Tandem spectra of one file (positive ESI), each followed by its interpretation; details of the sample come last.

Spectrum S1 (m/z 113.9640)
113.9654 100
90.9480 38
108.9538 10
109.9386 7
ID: Reads as inorganic or metal-containing ion. Retention time: 6.5 min.

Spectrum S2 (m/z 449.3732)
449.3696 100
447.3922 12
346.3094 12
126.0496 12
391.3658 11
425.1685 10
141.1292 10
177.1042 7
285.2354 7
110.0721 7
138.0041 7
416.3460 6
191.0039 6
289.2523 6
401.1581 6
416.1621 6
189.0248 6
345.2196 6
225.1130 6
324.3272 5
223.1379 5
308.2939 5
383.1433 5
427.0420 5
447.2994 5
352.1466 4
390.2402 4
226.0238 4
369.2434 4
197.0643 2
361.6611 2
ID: Ion formula probably C25H50N2NaO3+. Another ion of the same compound would help confirm this. Retention time: 6.5 min.

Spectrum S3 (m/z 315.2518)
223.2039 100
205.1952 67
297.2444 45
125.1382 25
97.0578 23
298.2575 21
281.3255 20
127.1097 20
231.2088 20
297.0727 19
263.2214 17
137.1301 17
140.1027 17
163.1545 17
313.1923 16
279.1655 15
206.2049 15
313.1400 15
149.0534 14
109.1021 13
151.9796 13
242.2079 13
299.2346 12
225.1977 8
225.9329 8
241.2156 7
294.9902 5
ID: Likely the lipid MG 15:1 (C18H34O4, [M+H]+). Retention time: 6.5 min.

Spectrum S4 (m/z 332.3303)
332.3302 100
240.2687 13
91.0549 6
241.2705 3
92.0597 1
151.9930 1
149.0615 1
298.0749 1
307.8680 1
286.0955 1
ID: Benzyl-dimethyl-tetradecylammonium, CCCCCCCCCCCCCC[N+](C)(C)Cc1ccccc1 or a close isomer (C23H42N, [M]+). Class: Benzene and substituted derivatives. This scan alone may not settle the call. Retention time: 6.5 min.
Fragment ions: 91.0549 C7H7+ | 240.2687 C16H34N+ (C7H8 lost) | 332.3302 C23H42N+ precursor
Chance of each structure: Benzyl-dimethyl-tetradecylammonium, CCCCCCCCCCCCCC[N+](C)(C)Cc1ccccc1 as [M]+ (0.39) | N-benzylhexadecan-1-amine, CCCCCCCCCCCCCCCCNCc1ccccc1 as [M+H]+ (0.04) | Piptamine(antibiotic), CCCCCCCCCCCCCCCN(C)Cc1ccccc1 as [M+H]+ (0.04) | none of these (0.53)

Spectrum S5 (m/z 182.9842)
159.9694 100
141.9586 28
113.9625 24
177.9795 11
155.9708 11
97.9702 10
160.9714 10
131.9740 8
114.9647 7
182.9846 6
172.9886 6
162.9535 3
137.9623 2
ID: Reads as inorganic or metal-containing ion. Retention time: 6.5 min.

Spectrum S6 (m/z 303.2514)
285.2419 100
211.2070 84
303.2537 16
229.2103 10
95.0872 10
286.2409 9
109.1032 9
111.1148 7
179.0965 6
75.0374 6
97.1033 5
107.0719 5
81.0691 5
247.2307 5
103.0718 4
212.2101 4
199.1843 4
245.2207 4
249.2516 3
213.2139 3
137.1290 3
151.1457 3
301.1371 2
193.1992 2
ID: Tentatively the lipid MG 14:0 (C17H34O4, [M+H]+). This scan alone may not settle the call. Retention time: 6.6 min.
Fragment ions: 81.0691 C6H9+ | 211.2070 C14H27O+ (C3H8O3 lost) | 285.2419 C17H33O3+ (H2O lost) | 303.2537 C17H35O4+ precursor

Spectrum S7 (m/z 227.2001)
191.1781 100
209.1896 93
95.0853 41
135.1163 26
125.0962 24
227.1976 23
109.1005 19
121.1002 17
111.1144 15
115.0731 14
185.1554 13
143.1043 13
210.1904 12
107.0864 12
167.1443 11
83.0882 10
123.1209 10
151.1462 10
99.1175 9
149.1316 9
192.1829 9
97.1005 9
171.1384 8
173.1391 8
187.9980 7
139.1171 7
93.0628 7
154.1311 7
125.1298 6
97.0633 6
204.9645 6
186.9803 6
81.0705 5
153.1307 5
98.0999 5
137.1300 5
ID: [M+H]+ of C14H26O2; a weak lead is delta-Tetradecalactone, CCCCCCCCCC1CCCC(=O)O1 or something close to it. Retention time: 6.6 min.
Fragment ions: 81.0705 C6H9+ (C8H18O2 lost) | 95.0853 C7H11+ (C7H16O2 lost) | 97.0633 C6H9O+ (C8H18O lost) | 97.1005 C7H13+ (C7H14O2 lost) | 99.1175 C7H15+ (C7H12O2 lost) | 107.0864 C8H11+ (C6H16O2 lost) | 109.1005 C8H13+ (C6H14O2 lost) | 121.1002 C9H13+ (C5H14O2 lost) | 125.0962 C8H13O+ (C6H14O lost) | 149.1316 C11H17+ (C3H10O2 lost) | 171.1384 C10H19O2+ (C4H8 lost) | 191.1781 C14H23+ (2 H2O lost) | 209.1896 C14H25O+ (H2O lost) | 227.1976 C14H27O2+ precursor
Chance of each structure for C14H26O2 [M+H]+: delta-Tetradecalactone, CCCCCCCCCC1CCCC(=O)O1 (0.36) | gamma-Tetradecalactone, CCCCCCCCCCC1CCC(=O)O1 (0.07) | 8-heptyloxocan-2-one, CCCCCCCC1CCCCCC(=O)O1 (0.04) | none of these (0.53)

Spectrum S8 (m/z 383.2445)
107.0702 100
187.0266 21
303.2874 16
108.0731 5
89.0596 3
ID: Likely 2-(2-tetradecoxyethoxy)ethyl hydrogen sulfate, CCCCCCCCCCCCCCOCCOCCOS(=O)(=O)O or a close isomer (C18H38O6S, [M+H]+). Class: Organic sulfuric acids and derivatives. Retention time: 6.6 min.
Fragment ions: 107.0702 C4H11O3+ | 187.0266 C4H11O6S+ (C14H28 lost) | 303.2874 C18H39O3+ (SO3 lost)
Chance of each structure for C18H38O6S [M+H]+: 2-(2-tetradecoxyethoxy)ethyl hydrogen sulfate, CCCCCCCCCCCCCCOCCOCCOS(=O)(=O)O (0.75) | none of these (0.25)

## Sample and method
Organism or sample type: Homo sapiens
Mass spectrometer: maXis
Preparation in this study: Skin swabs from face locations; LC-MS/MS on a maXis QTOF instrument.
Treatment: Colgate facial cleanser
Material: facial skin swab
Time: day 14, 84 hours after use
Data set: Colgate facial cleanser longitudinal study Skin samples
Tags: Facial cleanser, skin, temporal
